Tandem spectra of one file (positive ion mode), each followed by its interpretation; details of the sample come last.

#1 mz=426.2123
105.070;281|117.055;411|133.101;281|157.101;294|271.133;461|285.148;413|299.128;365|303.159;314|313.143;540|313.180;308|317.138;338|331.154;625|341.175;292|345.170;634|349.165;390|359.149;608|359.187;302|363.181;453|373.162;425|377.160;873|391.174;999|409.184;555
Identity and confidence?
Ion C21H32NO8+, likely [M+NH4]+ of C21H28O8; structure open. RT 7.7 min.
Assigned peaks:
m/z 105.070 C8H9+
m/z 117.055 C5H9O3+
m/z 133.101 C10H13+
m/z 157.101 C12H13+
m/z 285.148 C18H21O3+ (C3H11NO5 lost)
m/z 299.128 C18H19O4+ (C3H13NO4 lost)
m/z 303.159 C18H23O4+ (C3H9NO4 lost)
m/z 313.143 C19H21O4+ (C2H11NO4 lost)
m/z 313.180 C20H25O3+ (CH7NO5 lost)
m/z 317.138 C18H21O5+ (C3H11NO3 lost)
m/z 331.154 C19H23O5+ (C2H9NO3 lost)
m/z 345.170 C20H25O5+ (CH7NO3 lost)
m/z 349.165 C19H25O6+ (C2H7NO2 lost)
m/z 359.149 C20H23O6+ (CH9NO2 lost)
m/z 363.181 C20H27O6+ (CH5NO2 lost)
m/z 377.160 C20H25O7+ (CH7NO lost)

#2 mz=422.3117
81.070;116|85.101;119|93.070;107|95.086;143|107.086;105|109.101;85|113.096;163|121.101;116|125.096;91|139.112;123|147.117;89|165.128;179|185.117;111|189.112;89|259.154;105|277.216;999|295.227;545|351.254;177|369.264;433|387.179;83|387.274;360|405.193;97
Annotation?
Tentatively the lipid MG 18:1;O3 (C21H40O7, [M+NH4]+). RT 7.6 min.
Assigned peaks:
m/z 81.070 C6H9+
m/z 85.101 C6H13+
m/z 93.070 C7H9+
m/z 95.086 C7H11+
m/z 107.086 C8H11+
m/z 109.101 C8H13+
m/z 113.096 C7H13O+
m/z 121.101 C9H13+
m/z 125.096 C8H13O+
m/z 139.112 C9H15O+
m/z 147.117 C11H15+
m/z 165.128 C11H17O+
m/z 185.117 C10H17O3+
m/z 189.112 C9H17O4+
m/z 277.216 C18H29O2+ (C3H15NO5 lost)
m/z 295.227 C18H31O3+ (C3H13NO4 lost)
m/z 351.254 C21H35O4+ (H9NO3 lost)
m/z 369.264 C21H37O5+ (2 H2O + NH3 lost)
m/z 387.274 C21H39O6+ (H2O + NH3 lost)

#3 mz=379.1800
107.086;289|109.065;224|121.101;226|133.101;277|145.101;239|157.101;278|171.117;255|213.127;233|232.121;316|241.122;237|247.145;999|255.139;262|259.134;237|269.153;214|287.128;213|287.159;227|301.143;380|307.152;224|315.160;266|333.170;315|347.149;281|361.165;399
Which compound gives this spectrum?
Fragments with one fitting formula: 171.117 C13H15+, 157.101 C12H13+, 145.101 C11H13+, 133.101 C10H13+, 121.101 C9H13+, 109.065 C7H9O+, 107.086 C8H11+. RT 7.7 min.

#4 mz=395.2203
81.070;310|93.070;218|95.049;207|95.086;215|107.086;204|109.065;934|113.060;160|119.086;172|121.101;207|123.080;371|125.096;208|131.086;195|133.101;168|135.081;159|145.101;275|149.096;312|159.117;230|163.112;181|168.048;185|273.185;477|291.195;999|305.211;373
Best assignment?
Tentative composition C19H36ClO6+. This ion alone may not settle the call. RT 7.8 min.
Assigned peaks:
m/z 81.070 C6H9+
m/z 93.070 C7H9+
m/z 95.049 C6H7O+
m/z 95.086 C7H11+
m/z 107.086 C8H11+
m/z 109.065 C7H9O+
m/z 113.060 C6H9O2+
m/z 119.086 C9H11+
m/z 121.101 C9H13+
m/z 123.080 C8H11O+
m/z 125.096 C8H13O+
m/z 131.086 C10H11+
m/z 133.101 C10H13+
m/z 135.081 C9H11O+
m/z 145.101 C11H13+
m/z 149.096 C10H13O+
m/z 159.117 C12H15+
m/z 163.112 C11H15O+
m/z 273.185 C18H25O2+ (CH11ClO4 lost)
m/z 291.195 C18H27O3+ (CH9ClO3 lost)
m/z 305.211 C19H29O3+ (H7ClO3 lost)

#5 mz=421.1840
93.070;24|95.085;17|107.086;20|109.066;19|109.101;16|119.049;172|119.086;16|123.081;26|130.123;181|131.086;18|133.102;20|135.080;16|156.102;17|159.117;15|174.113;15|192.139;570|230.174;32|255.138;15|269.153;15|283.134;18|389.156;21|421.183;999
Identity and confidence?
Fragments with one fitting formula: 130.123 C7H16NO+. RT 7.8 min.

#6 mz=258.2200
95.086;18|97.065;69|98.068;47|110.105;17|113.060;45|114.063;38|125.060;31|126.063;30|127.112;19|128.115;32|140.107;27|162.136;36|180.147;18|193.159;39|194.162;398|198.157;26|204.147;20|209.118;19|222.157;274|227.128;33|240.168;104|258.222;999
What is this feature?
Unknown. RT 8.0 min.

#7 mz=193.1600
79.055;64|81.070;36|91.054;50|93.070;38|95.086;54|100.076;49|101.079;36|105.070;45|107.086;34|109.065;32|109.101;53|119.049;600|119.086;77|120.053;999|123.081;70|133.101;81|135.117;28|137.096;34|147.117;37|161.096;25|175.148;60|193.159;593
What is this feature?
Fragments with one fitting formula: 133.101 C10H13+, 123.081 C8H11O+, 119.086 C9H11+, 109.101 C8H13+, 95.086 C7H11+, 79.055 C6H7+. RT 8.0 min.

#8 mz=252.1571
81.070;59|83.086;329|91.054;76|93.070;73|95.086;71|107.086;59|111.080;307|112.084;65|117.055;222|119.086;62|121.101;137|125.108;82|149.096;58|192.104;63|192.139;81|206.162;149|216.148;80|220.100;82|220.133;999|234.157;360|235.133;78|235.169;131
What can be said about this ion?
Fragments with one fitting formula: 117.055 C5H9O3+, 111.080 C7H11O+, 95.086 C7H11+, 83.086 C6H11+, 81.070 C6H9+. RT 7.9 min.

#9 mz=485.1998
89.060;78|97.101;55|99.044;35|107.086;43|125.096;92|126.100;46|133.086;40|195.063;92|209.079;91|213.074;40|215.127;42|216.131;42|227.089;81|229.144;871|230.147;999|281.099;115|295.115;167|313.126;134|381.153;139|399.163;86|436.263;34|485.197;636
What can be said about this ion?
Ion C21H34NaO11+, likely [M+Na]+ of C21H34O11; structure open. RT 7.8 min.
Assigned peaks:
m/z 89.060 C4H9O2+
m/z 97.101 C7H13+
m/z 107.086 C8H11+
m/z 125.096 C8H13O+
m/z 133.086 C6H13O3+
m/z 195.063 C8H12NaO4+
m/z 209.079 C9H14NaO4+
m/z 215.127 C11H19O4+
m/z 227.089 C9H16NaO5+
m/z 229.144 C12H21O4+
m/z 281.099 C12H18NaO6+
m/z 295.115 C13H20NaO6+ (C8H14O5 lost)
m/z 313.126 C13H22NaO7+ (C8H12O4 lost)
m/z 381.153 C17H26NaO8+ (C4H8O3 lost)
m/z 399.163 C17H28NaO9+ (C4H6O2 lost)
m/z 485.197 C21H34NaO11+ (precursor)

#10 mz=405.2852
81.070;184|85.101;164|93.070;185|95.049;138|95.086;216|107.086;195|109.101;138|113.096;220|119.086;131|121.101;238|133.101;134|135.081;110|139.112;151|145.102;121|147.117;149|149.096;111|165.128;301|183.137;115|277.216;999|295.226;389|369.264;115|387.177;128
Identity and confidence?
Tentatively the lipid MG 18:1;O3 (C21H40O7, [M+H]+). RT 7.7 min.
Assigned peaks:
m/z 81.070 C6H9+
m/z 85.101 C6H13+
m/z 93.070 C7H9+
m/z 95.049 C6H7O+
m/z 95.086 C7H11+
m/z 107.086 C8H11+
m/z 109.101 C8H13+
m/z 113.096 C7H13O+
m/z 119.086 C9H11+
m/z 121.101 C9H13+
m/z 133.101 C10H13+
m/z 135.081 C9H11O+
m/z 139.112 C9H15O+
m/z 145.102 C11H13+
m/z 147.117 C11H15+
m/z 149.096 C10H13O+
m/z 165.128 C11H17O+
m/z 277.216 C18H29O2+ (C3H12O5 lost)
m/z 295.226 C18H31O3+ (C3H10O4 lost)
m/z 369.264 C21H37O5+ (2 H2O lost)

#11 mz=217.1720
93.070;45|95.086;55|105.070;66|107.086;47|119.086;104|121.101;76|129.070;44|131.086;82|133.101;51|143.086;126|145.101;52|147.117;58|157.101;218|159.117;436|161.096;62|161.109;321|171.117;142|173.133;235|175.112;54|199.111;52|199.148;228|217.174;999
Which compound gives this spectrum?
Losses from the precursor: C4H8 to 161.109. Fragments with one fitting formula: 173.133 C13H17+, 171.117 C13H15+, 159.117 C12H15+, 157.101 C12H13+, 147.117 C11H15+, 145.101 C11H13+, 143.086 C11H11+, 133.101 C10H13+, 131.086 C10H11+, 129.070 C10H9+, 121.101 C9H13+, 119.086 C9H11+, 107.086 C8H11+, 105.070 C8H9+, 95.086 C7H11+, 93.070 C7H9+. RT 8.1 min.

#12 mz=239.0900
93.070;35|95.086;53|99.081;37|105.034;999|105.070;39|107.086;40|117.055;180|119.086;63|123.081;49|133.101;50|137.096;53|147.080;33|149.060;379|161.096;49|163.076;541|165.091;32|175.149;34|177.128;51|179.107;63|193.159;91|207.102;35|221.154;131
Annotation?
Fragments with one fitting formula: 137.096 C9H13O+, 133.101 C10H13+, 119.086 C9H11+, 117.055 C5H9O3+, 95.086 C7H11+. RT 7.6 min.

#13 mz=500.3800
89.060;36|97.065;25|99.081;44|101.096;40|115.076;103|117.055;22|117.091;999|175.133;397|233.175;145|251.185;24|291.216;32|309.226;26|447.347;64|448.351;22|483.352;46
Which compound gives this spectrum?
Likely PPG (8), CC(O)COC(C)COC(C)COC(C)COC(C)COC(C)COC(C)COC(C)CO (C24H50O9, [M+NH4]+). RT 7.7 min.
Ranked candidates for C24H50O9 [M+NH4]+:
PPG (8), CC(O)COC(C)COC(C)COC(C)COC(C)COC(C)COC(C)COC(C)CO: 0.75
OCCCOCCCOCCCOCCCOCCCOCCCOCCCOCCCO: 0.05
CC(O)COC(C)COC(C)COC(C)COCC(C)OCC(C)OCC(C)OCC(C)O: 0.04
not listed: 0.16
Assigned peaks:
m/z 99.081 C6H11O+
m/z 101.096 C6H13O+
m/z 115.076 C6H11O2+
m/z 117.091 C6H13O2+
m/z 175.133 C9H19O3+
m/z 233.175 C12H25O4+

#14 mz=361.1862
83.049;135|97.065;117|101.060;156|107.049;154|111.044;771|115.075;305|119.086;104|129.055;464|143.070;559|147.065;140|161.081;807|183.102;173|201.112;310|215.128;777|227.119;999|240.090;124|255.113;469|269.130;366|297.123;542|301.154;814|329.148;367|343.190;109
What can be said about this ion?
Ion C17H29O8+, likely [M+H]+ of C17H28O8; structure open. This scan alone may not settle the call. RT 8.0 min.
Assigned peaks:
m/z 83.049 C5H7O+
m/z 97.065 C6H9O+
m/z 101.060 C5H9O2+
m/z 107.049 C7H7O+
m/z 111.044 C6H7O2+
m/z 115.075 C6H11O2+
m/z 119.086 C9H11+
m/z 129.055 C6H9O3+
m/z 143.070 C7H11O3+
m/z 147.065 C6H11O4+
m/z 161.081 C7H13O4+
m/z 183.102 C10H15O3+ (C7H14O5 lost)
m/z 201.112 C10H17O4+ (C7H12O4 lost)
m/z 215.128 C11H19O4+ (C6H10O4 lost)

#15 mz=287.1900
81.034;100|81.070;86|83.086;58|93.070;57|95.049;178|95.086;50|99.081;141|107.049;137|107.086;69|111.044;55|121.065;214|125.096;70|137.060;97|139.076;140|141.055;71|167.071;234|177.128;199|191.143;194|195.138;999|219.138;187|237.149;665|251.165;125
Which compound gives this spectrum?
Fragments with one fitting formula: 125.096 C8H13O+, 107.086 C8H11+, 99.081 C6H11O+, 95.086 C7H11+, 95.049 C6H7O+, 93.070 C7H9+, 83.086 C6H11+, 81.070 C6H9+, 81.034 C5H5O+. RT 8.0 min.

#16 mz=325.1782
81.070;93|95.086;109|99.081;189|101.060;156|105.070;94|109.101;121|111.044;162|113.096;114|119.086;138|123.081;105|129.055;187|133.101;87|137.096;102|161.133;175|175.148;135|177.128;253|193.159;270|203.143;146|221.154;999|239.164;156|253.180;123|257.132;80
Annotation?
Formula candidates: C14H30O6P+ 0.36. Fragments with one fitting formula: 161.133 C12H17+, 137.096 C9H13O+, 133.101 C10H13+, 129.055 C6H9O3+, 123.081 C8H11O+, 119.086 C9H11+, 113.096 C7H13O+, 111.044 C6H7O2+, 109.101 C8H13+, 105.070 C8H9+, 101.060 C5H9O2+, 99.081 C6H11O+, 95.086 C7H11+, 81.070 C6H9+. RT 7.7 min.

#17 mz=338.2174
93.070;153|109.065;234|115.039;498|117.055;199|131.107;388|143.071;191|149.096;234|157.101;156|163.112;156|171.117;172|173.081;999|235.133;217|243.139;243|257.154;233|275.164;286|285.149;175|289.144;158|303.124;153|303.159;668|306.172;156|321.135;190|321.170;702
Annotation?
Ion C15H32NO7+, likely [M+NH4]+ of C15H28O7; structure open. This scan alone may not settle the call. RT 7.7 min.
Assigned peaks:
m/z 93.070 C7H9+
m/z 109.065 C7H9O+
m/z 115.039 C5H7O3+
m/z 117.055 C5H9O3+
m/z 131.107 C7H15O2+
m/z 143.071 C7H11O3+ (C8H21NO4 lost)
m/z 149.096 C10H13O+ (C5H19NO6 lost)
m/z 157.101 C12H13+ (C3H19NO7 lost)
m/z 163.112 C11H15O+ (C4H17NO6 lost)
m/z 171.117 C13H15+ (C2H17NO7 lost)
m/z 173.081 C8H13O4+ (C7H19NO3 lost)
m/z 235.133 C14H19O3+ (CH13NO4 lost)

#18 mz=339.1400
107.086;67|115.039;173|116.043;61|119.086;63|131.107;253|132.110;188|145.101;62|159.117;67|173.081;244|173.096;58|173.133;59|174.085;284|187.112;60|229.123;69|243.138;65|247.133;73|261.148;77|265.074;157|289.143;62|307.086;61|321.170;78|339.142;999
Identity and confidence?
Fragments with one fitting formula: 173.133 C13H17+, 173.081 C8H13O4+, 159.117 C12H15+, 145.101 C11H13+, 131.107 C7H15O2+, 119.086 C9H11+, 115.039 C5H7O3+, 107.086 C8H11+. RT 7.7 min.

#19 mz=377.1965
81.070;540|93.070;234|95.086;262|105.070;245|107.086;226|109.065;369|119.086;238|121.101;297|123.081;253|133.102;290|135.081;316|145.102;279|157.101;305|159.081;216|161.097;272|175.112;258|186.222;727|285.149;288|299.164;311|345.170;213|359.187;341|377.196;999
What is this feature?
Ion C21H29O6+, likely [M+H]+ of C21H28O6; structure open. RT 7.8 min.
Assigned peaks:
m/z 81.070 C6H9+
m/z 93.070 C7H9+
m/z 95.086 C7H11+
m/z 105.070 C8H9+
m/z 107.086 C8H11+
m/z 109.065 C7H9O+
m/z 119.086 C9H11+
m/z 121.101 C9H13+
m/z 123.081 C8H11O+
m/z 133.102 C10H13+
m/z 135.081 C9H11O+
m/z 145.102 C11H13+
m/z 157.101 C12H13+
m/z 159.081 C11H11O+
m/z 161.097 C11H13O+
m/z 175.112 C12H15O+
m/z 285.149 C18H21O3+ (C3H8O3 lost)
m/z 299.164 C19H23O3+ (C2H6O3 lost)
m/z 345.170 C20H25O5+ (CH4O lost)
m/z 359.187 C21H27O5+ (H2O lost)
m/z 377.196 C21H29O6+ (precursor)

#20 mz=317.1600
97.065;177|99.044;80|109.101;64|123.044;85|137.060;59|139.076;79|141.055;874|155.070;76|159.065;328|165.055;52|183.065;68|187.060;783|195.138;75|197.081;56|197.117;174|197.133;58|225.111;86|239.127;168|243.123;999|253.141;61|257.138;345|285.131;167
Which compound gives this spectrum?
Ion C15H25O7+, likely [M+H]+ of C15H24O7; structure open. RT 7.7 min.
Assigned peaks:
m/z 97.065 C6H9O+
m/z 99.044 C5H7O2+
m/z 109.101 C8H13+
m/z 123.044 C7H7O2+ (C8H18O5 lost)
m/z 137.060 C8H9O2+ (C7H16O5 lost)
m/z 139.076 C8H11O2+ (C7H14O5 lost)
m/z 141.055 C7H9O3+ (C8H16O4 lost)
m/z 155.070 C8H11O3+ (C7H14O4 lost)
m/z 159.065 C7H11O4+ (C8H14O3 lost)
m/z 165.055 C9H9O3+ (C6H16O4 lost)
m/z 183.065 C9H11O4+ (C6H14O3 lost)
m/z 187.060 C8H11O5+ (C7H14O2 lost)
m/z 195.138 C12H19O2+ (C3H6O5 lost)
m/z 197.081 C10H13O4+ (C5H12O3 lost)
m/z 197.117 C11H17O3+ (C4H8O4 lost)
m/z 243.123 C12H19O5+ (C3H6O2 lost)
m/z 257.138 C13H21O5+ (C2H4O2 lost)

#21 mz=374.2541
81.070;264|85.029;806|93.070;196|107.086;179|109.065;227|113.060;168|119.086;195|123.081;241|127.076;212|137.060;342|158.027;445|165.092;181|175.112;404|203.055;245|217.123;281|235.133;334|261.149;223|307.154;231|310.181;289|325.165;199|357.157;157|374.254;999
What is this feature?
Ion formula C19H36NO6+; adduct and structure open. Likely class: Fatty Acyls. This scan alone may not settle the call. RT 7.9 min.
Assigned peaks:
m/z 81.070 C6H9+
m/z 85.029 C4H5O2+
m/z 93.070 C7H9+
m/z 107.086 C8H11+
m/z 109.065 C7H9O+
m/z 113.060 C6H9O2+
m/z 119.086 C9H11+
m/z 123.081 C8H11O+
m/z 127.076 C7H11O2+
m/z 137.060 C8H9O2+
m/z 165.092 C10H13O2+
m/z 175.112 C12H15O+ (C7H21NO5 lost)
m/z 203.055 C8H11O6+ (C11H25N lost)
m/z 261.149 C16H21O3+ (C3H15NO3 lost)
m/z 374.254 C19H36NO6+ (precursor)

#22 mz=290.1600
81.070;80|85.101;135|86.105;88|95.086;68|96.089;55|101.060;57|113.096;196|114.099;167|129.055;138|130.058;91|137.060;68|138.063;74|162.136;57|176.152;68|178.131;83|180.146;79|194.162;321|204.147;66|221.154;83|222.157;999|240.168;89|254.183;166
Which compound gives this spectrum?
Tentative composition C13H24NO6+. This scan alone may not settle the call. Much of the strong signal is not assigned to this ion. RT 8.0 min.

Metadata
Source given for the study: environmental samples
Instrument: Q Exactive
Study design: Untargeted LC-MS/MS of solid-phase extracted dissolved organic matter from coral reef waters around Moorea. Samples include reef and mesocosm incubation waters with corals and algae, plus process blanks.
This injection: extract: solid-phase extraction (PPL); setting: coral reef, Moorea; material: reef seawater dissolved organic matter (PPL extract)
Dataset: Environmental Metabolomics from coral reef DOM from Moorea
